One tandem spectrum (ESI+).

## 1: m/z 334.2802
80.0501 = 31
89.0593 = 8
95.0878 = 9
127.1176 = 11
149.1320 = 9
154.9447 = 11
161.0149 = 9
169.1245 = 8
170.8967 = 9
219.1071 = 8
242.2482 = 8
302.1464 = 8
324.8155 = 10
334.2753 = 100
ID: Small ions: 89.0593 C4H9O2+. Possible markers: 89.0593 (polyethylene glycol unit). No confident formula. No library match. Observed at 4.8 min.

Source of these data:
Source: Homo sapiens
Acquired on: maXis impact HD
Sample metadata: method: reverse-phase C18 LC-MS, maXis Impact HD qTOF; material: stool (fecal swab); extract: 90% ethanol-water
Dataset: American Gut Phase 1 - Metabolomics
